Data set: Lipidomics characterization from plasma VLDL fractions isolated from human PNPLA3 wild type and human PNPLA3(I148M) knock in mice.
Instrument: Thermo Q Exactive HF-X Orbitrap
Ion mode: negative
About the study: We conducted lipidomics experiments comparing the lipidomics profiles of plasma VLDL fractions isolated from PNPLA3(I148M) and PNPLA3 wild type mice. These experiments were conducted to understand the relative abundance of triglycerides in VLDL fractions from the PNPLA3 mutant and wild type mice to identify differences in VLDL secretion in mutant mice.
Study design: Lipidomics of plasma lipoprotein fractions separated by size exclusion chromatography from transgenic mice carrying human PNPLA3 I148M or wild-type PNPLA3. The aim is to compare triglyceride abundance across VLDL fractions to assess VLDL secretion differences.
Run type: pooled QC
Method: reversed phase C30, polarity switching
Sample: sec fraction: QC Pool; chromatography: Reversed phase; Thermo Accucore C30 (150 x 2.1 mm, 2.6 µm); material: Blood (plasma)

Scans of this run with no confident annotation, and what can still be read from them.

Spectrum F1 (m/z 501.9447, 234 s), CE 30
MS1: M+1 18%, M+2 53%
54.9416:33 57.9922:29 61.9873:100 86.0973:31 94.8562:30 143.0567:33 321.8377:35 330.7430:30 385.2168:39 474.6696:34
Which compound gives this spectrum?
Reads as inorganic or metal-containing ion.

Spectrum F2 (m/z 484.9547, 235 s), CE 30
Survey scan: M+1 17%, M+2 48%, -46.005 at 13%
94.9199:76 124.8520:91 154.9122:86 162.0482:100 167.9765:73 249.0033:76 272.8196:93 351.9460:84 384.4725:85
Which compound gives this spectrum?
Reads as inorganic or metal-containing ion.

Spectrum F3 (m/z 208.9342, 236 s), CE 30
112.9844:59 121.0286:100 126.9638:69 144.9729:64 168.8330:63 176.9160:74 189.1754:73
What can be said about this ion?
Reads as inorganic or metal-containing ion.
